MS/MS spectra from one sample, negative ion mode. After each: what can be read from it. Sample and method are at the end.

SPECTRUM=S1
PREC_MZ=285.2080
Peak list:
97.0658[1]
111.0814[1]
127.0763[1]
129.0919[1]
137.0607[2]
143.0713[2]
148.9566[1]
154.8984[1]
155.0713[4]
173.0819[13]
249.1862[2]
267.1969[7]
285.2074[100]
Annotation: C16H29O4-; most likely C16H30O4 as [M-H]-. No structure assigned. Confidence 0.98. Collision energy 20.
Annotated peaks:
  97.0658 C6H9O-
  111.0814 C7H11O-
  127.0763 C7H11O2-
  129.0919 C7H13O2-
  137.0607 C8H9O2-
  143.0713 C7H11O3-
  155.0713 C8H11O3-
  173.0819 C8H13O4-
  249.1862 C16H25O2- (2 H2O lost)
  267.1969 C16H27O3- (H2O lost)
  285.2074 C16H29O4- (precursor)

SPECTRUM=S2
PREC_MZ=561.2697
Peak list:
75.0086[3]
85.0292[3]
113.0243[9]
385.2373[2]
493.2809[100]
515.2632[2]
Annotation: Fragments with one fitting formula: 113.0243 C5H5O3-. Candidate ion formulas, none certain: C30H41O10- (score 0.50, explains 86%). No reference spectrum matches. Collision energy 30.

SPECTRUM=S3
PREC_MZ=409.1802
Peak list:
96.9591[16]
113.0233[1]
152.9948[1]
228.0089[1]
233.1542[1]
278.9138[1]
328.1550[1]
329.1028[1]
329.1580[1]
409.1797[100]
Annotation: Candidate ion formulas, none certain: C20H29N2O5S- (score 0.22, explains 83%). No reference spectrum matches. Collision energy 25.

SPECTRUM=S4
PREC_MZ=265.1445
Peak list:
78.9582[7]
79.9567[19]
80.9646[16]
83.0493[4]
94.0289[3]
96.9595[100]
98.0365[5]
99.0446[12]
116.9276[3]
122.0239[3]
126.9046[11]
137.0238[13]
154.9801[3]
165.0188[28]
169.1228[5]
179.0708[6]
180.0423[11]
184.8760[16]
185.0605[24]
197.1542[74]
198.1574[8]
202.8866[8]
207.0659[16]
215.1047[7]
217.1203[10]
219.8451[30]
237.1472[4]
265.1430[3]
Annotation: Tentative composition C15H21O4-. Some main peaks are unassigned, so the spectrum may be mixed. Collision energy 50.

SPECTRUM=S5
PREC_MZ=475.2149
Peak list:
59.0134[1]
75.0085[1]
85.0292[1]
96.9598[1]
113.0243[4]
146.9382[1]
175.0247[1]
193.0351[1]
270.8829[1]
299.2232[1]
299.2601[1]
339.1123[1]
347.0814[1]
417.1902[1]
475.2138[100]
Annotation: Fragments with one fitting formula: 113.0243 C5H5O3-, 85.0292 C4H5O2-, 75.0085 C2H3O3-, 59.0134 C2H3O2-. No formula scored well. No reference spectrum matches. Collision energy 30.

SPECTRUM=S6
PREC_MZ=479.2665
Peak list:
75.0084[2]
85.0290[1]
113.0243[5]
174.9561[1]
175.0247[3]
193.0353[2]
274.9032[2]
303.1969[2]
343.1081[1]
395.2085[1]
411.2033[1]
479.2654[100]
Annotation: Tentative composition C26H39O8-. Confidence 0.69. Collision energy 20.
Annotated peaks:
  75.0084 C2H3O3-
  85.0290 C4H5O2-
  113.0243 C5H5O3-
  175.0247 C6H7O6-
  193.0353 C6H9O7-
  303.1969 C19H27O3-
  395.2085 C21H31O7- (C5H8O lost)
  411.2033 C21H31O8- (C5H8 lost)
  479.2654 C26H39O8- (precursor)

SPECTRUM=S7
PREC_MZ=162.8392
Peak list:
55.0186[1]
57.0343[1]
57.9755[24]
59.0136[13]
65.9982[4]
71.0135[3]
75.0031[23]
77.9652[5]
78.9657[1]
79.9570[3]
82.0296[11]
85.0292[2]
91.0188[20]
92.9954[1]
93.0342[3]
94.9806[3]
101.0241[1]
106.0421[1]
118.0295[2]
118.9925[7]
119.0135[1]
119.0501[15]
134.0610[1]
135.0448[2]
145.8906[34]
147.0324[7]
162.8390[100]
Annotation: No formula scored well. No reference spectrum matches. Collision energy 40.

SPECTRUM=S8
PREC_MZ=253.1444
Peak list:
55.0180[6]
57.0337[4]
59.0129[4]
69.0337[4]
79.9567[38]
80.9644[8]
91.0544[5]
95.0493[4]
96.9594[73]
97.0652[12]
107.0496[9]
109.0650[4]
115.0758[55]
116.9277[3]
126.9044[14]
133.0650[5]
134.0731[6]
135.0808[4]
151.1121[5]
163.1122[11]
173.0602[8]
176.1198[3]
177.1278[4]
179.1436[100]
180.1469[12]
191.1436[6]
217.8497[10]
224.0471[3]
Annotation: C14H21O4-; most likely C14H22O4 as [M-H]-. No structure assigned. Confidence 0.70. Collision energy 50.
Annotated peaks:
  55.0180 C3H3O-
  59.0129 C2H3O2-
  69.0337 C4H5O-
  91.0544 C7H7-
  97.0652 C6H9O-
  107.0496 C7H7O-
  109.0650 C7H9O-
  115.0758 C6H11O2-
  133.0650 C9H9O-
  151.1121 C10H15O-
  163.1122 C11H15O- (C3H6O3 lost)
  173.0602 C11H9O2- (C3H12O2 lost)
  177.1278 C12H17O- (C2H4O3 lost)
  179.1436 C12H19O- (C2H2O3 lost)
  191.1436 C13H19O- (CH2O3 lost)

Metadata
Species named by the depositors: Homo sapiens
Project: Recurrent unidentified spectra of human urine (consensus spectra)
